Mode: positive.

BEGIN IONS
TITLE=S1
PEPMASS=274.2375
274.239 100 C15H32NO3+ (precursor)
258.850 24
239.200 43 C15H27O2+ loss of H2O + NH3
239.129 76
193.123 40
185.132 23
123.117 31 C9H15+
120.978 28
117.921 24
113.095 24 C7H13O+
111.081 33 C7H11O+
102.091 69 C5H12NO+
101.059 26 C5H9O2+
END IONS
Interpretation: Ion formula probably C15H32NO3+. This scan alone may not settle the call. Retention time: 56 s. Energy setting: 30.

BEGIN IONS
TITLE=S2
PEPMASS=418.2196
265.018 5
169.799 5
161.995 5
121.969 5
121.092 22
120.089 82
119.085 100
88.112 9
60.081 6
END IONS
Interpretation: Fragments with one fitting formula: 119.085 C9H11+, 88.112 C5H14N+, 60.081 C3H10N+. The spectrum may be mixed. Retention time: 57 s. Energy setting: 30.

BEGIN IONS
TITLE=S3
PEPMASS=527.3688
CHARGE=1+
527.370 100 C28H51N2O7+ (precursor)
302.196 18 C15H28NO5+
187.118 8
161.829 7
144.101 42 C7H14NO2+
141.110 8
123.116 13 C9H15+
113.107 12 C6H13N2+
102.091 73 C5H12NO+
87.044 10 C4H7O2+
END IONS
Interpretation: Ion C28H51N2O7+, likely [M+H]+ of C28H50N2O7; structure open. Retention time: 60 s. Energy setting: 30.
Structure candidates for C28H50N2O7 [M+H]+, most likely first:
  CC(=O)OCCN1C(C)(C)CC(OC(=O)CCC(=O)OC2CC(C)(C)N(CCO)C(C)(C)C2)CC1(C)C (in silico) (13%)
  not listed (87%)

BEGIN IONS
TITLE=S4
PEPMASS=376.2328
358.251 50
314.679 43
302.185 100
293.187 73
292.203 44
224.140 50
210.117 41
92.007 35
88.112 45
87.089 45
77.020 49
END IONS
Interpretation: Ion formula probably C18H34NO7+. This ion alone may not settle the call. The spectrum may be mixed. Retention time: 58 s. Energy setting: 30.

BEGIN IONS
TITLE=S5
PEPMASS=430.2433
430.243 26 C21H36NO8+ (precursor)
242.138 4 C12H20NO4+
216.123 100 C10H18NO4+
176.092 5 C7H14NO4+
159.065 8 C7H11O4+ (*CCOC(=O)CCC(=O)OC)
123.117 23 C9H15+
115.039 5 C5H7O3+ (*C(=O)CCC(=O)OC)
END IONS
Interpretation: Likely COC(=O)CCC(=O)OCCN1C(C)(C)CC(OC(=O)CCC(=O)OC)CC1(C)C (C21H35NO8, [M+H]+). Likely class: Carboxylic acids and derivatives. Retention time: 60 s. Energy setting: 30.
Structure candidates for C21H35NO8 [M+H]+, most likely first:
  COC(=O)CCC(=O)OCCN1C(C)(C)CC(OC(=O)CCC(=O)OC)CC1(C)C (78%)
  not listed (22%)

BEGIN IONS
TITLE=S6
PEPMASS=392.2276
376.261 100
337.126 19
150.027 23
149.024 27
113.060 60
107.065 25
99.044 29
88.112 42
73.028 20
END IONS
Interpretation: Fragments with one fitting formula: 113.060 C6H9O2+, 99.044 C5H7O2+, 88.112 C5H14N+, 73.028 C3H5O2+. The spectrum may be mixed. Retention time: 57 s. Energy setting: 30.

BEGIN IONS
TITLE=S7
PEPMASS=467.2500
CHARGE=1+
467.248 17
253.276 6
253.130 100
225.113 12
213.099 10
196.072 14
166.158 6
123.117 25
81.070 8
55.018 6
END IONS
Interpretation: Tentative formulas, best first: C22H35N4O7+, score 0.18. Fragments with one fitting formula: 166.158 C11H20N+, 123.117 C9H15+, 81.070 C6H9+, 55.018 C3H3O+. Retention time: 58 s. Energy setting: 30.

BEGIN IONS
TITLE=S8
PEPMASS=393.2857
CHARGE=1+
377.261 8
376.259 100 C21H34N3O3+ loss of NH3
END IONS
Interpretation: Ion formula probably C21H37N4O3+. Retention time: 57 s. Energy setting: 30.

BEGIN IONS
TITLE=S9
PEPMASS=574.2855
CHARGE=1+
574.284 33 C27H44NO12+ (precursor)
360.166 84 C16H26NO8+
344.328 6
320.132 7
216.123 100 C10H18NO4+
184.073 12 C9H12O4+•
176.091 7 C7H14NO4+
159.065 35 C7H11O4+
123.116 34 C9H15+
104.106 8 C5H14NO+
END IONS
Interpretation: Ion formula probably C27H44NO12+. This scan alone may not settle the call. Retention time: 57 s. Energy setting: 30.

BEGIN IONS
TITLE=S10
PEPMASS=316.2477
216.123 38 C10H18NO4+
184.169 100 C11H22NO+
176.092 16 C7H14NO4+
128.107 5 C7H14NO+
123.117 27 C9H15+
102.091 66 C5H12NO+
84.080 6 C5H10N+
END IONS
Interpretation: Ion formula probably C17H34NO4+. The spectrum may be mixed. Retention time: 58 s. Energy setting: 30.

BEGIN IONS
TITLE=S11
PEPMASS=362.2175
317.174 94
296.098 89
113.059 88 C6H9O2+
102.092 97 C5H12NO+
97.064 100 C6H9O+
53.958 74
END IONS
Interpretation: Ion formula probably C17H32NO7+. This scan alone may not settle the call. The spectrum may be mixed. Retention time: 58 s. Energy setting: 30.

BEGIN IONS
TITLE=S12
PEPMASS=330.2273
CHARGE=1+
124.120 21
123.117 26 C9H15+
117.110 61
116.107 100 C6H14NO+
113.059 20 C6H9O2+
100.988 10
76.076 13 C3H10NO+
END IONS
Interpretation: Ion formula probably C17H32NO5+. Retention time: 57 s. Energy setting: 30.

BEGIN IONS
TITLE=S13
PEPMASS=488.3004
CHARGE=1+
119.085 7 C9H11+
74.096 100 C4H12N+
END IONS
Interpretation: Ion formula probably C28H42NO6+. This scan alone may not settle the call. Retention time: 59 s. Energy setting: 30.

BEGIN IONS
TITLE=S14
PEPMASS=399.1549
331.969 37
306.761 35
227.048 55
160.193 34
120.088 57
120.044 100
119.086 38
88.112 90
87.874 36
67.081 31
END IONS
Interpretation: Ion formula C21H23N2O6+; adduct and structure open. This scan alone may not settle the call. The spectrum may be mixed. Retention time: 56 s. Energy setting: 30.

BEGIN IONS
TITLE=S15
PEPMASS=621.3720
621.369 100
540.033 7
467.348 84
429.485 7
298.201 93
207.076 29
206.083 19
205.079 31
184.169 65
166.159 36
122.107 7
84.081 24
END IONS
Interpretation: Fragments with one fitting formula: 166.159 C11H20N+, 84.081 C5H10N+. Possible markers: 84.081 (lysine or pipecolate immonium). Retention time: 57 s. Energy setting: 30.

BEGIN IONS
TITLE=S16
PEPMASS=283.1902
265.179 56 C16H25O3+ loss of H2O
214.964 49
169.122 68 C10H17O2+
168.826 50
163.147 60 C12H19+
153.090 45 C9H13O2+
151.112 61 C10H15O+
125.095 57 C8H13O+
123.117 77 C9H15+
121.102 70 C9H13+
117.074 44
111.081 83 C7H11O+
109.101 100 C8H13+
END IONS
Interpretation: Ion formula probably C16H27O4+. The spectrum may be mixed. Retention time: 59 s. Energy setting: 30.
Structure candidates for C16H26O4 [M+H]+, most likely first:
  bis(3-methylbut-2-enyl) hexanedioate, CC(C)=CCOC(=O)CCCCC(=O)OCC=C(C)C (6%)
  CCC=CCC(=O)OCCC=CCCCCCC(=O)O (in silico) (5%)
  [(2E,10E)-12-acetyloxydodeca-2,10-dienyl] acetate, CC(=O)OCC=CCCCCCCC=CCOC(C)=O (3%)
  not listed (86%)

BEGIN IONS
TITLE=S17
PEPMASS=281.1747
281.173 7 C16H25O4+ (precursor)
147.065 6 C6H11O4+
135.080 100 C9H11O+
129.055 9 C6H9O3+
119.086 7 C9H11+
111.044 10 C6H7O2+
107.085 21 C8H11+
104.992 8
91.039 10 C3H7O3+
85.028 10 C4H5O2+
83.049 9 C5H7O+
69.033 19 C4H5O+
61.029 4 C2H5O2+
57.033 13 C3H5O+
END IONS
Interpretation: Ion formula probably C16H25O4+. The spectrum may be mixed. Retention time: 58 s. Energy setting: 30.

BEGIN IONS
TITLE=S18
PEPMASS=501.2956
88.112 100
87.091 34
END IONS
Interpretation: Tentative formulas, best first: C28H41N2O6+, score 0.58. Under C28H41N2O6+: assigned ions: 88.112 C5H14N+, 87.091 C4H11N2+. Retention time: 58 s. Energy setting: 30.

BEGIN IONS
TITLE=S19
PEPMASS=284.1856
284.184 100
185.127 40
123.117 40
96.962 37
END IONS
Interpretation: Ion formula probably C15H26NO4+. This scan alone may not settle the call. Retention time: 60 s. Energy setting: 30.

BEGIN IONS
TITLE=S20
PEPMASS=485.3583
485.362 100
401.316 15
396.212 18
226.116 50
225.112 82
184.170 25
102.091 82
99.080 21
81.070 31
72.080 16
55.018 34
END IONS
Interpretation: Tentative formulas, best first: C26H49N2O6+, score 0.84. Under C26H49N2O6+: peaks explained: 401.316 C25H41N2O2+, 225.112 C12H17O4+, 184.170 C11H22NO+, 102.091 C5H12NO+, 99.080 C6H11O+, 81.070 C6H9+, 72.080 C4H10N+, 55.018 C3H3O+. Retention time: 60 s. Energy setting: 30.

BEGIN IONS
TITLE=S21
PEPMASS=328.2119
292.976 14
246.134 100 C11H20NO5+ loss of C6H10
88.112 17 C5H14N+
85.029 19 C4H5O2+
END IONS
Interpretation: Ion formula probably C17H30NO5+. The spectrum may be mixed. Retention time: 58 s. Energy setting: 30.

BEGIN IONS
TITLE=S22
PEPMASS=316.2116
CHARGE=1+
316.211 100 C16H30NO5+ (precursor)
239.199 5 C15H27O2+ loss of CH3NO3
216.123 44 C10H18NO4+
184.169 72 C11H22NO+
183.138 4 C11H19O2+
176.092 13 C7H14NO4+
159.065 5 C7H11O4+
123.117 33 C9H15+
115.038 5
113.095 4 C7H13O+
111.044 6 C6H7O2+
102.091 73 C5H12NO+
62.060 5 C2H8NO+
60.081 5 C3H10N+
END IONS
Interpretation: Tentatively COC(=O)CCC(=O)OCCN1C(C)(C)CC(O)CC1(C)C or a related isomer (C16H29NO5, [M+H]+). Retention time: 59 s. Energy setting: 30.
Structure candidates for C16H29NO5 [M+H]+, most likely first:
  COC(=O)CCC(=O)OCCN1C(C)(C)CC(O)CC1(C)C (33%)
  C=C(CC(=O)OC)OOCCN1C(C)(C)CC(O)CC1(C)C (13%)
  CC1(C)CC(O)CC(C)(C)N1CCOC(=O)CCCC(=O)O (in silico) (4%)
  not listed (50%)

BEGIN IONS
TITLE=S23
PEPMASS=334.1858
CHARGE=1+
169.086 57 C9H13O3+
123.118 47 C9H15+
115.075 47 C6H11O2+
113.060 91 C6H9O2+
109.065 53 C7H9O+
101.059 69 C5H9O2+
97.065 100 C6H9O+
57.033 38 C3H5O+
END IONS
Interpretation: Ion C15H28NO7+, likely [M+NH4]+ of C15H24O7; structure open. Retention time: 56 s. Energy setting: 30.

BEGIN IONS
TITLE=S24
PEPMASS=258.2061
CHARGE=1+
154.160 92 C10H20N+
127.112 93 C8H15O+
113.096 92 C7H13O+
111.080 99 C7H11O+
97.064 88 C6H9O+
62.896 100
52.916 73
END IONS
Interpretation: Ion formula probably C14H28NO3+. This scan alone may not settle the call. Retention time: 59 s. Energy setting: 30.

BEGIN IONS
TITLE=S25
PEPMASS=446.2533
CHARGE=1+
147.064 4 C6H11O4+
136.085 4
135.080 42 C9H11O+
119.085 100 C9H11+
113.059 6 C6H9O2+
88.112 11
69.034 6 C4H5O+
END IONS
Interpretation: Ion C25H36NO6+, likely [M+NH4]+ of C25H32O6; structure open. Retention time: 59 s. Energy setting: 30.
Structure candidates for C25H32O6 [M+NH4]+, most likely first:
  Cc1ccc(C2OC(C(O)CO)C3OC(c4ccc(C)c(C)c4)OC(C)C3O2)cc1C (13%)
  Cc1ccc(C2OC3COC(c4ccc(C(C)C)cc4)OC3C(C(O)CO)O2)cc1C (9%)
  Cc1ccc(C2OCC3OC(c4ccc(C(C)C)cc4)OC(C(O)CO)C3O2)cc1C (5%)
  not listed (73%)

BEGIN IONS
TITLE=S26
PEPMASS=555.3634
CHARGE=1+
555.364 52 C29H51N2O8+ (precursor)
423.324 42
298.202 59
225.113 100 C12H17O4+
140.143 30 C9H18N+
69.893 28
END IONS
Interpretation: Ion C29H51N2O8+, likely [M+H]+ of C29H50N2O8; structure open. This scan alone may not settle the call. Retention time: 56 s. Energy setting: 30.

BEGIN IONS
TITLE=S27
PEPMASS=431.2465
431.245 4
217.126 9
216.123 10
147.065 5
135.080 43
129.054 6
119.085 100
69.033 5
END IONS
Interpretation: Likely COC(=O)CCC(=O)OCCN1C(C)(C)CC(OC(=O)CCC(=O)OC)CC1(C)C (C21H35NO8, [M+H]+). The selected precursor is its M+1 isotope peak. Retention time: 57 s. Energy setting: 30.

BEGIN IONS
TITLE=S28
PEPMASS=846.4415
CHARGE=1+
415.211 15 C24H31O6+
281.138 8 C15H21O5+
135.080 29 C9H11O+
119.085 100 C9H11+
END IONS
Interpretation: Ion formula probably C48H64NO12+. This ion alone may not settle the call. Retention time: 59 s. Energy setting: 30.

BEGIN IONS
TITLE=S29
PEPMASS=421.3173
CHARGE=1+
377.264 7
376.259 100 C21H34N3O3+ loss of C2H7N
369.194 4
END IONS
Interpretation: Ion formula probably C23H41N4O3+. This scan alone may not settle the call. Retention time: 58 s. Energy setting: 30.

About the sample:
Organism: Caenorhabditis elegans
MS platform: Thermo Orbitrap ID-X Tribrid
Material: whole worms (day 1 adults)
Medium: NGM plates with OP50, 51 mM NaCl
Method: positive mode lipidomics, C18
Time: day 1 adult
Genotype: osm-8(dr170) mutant
Sample: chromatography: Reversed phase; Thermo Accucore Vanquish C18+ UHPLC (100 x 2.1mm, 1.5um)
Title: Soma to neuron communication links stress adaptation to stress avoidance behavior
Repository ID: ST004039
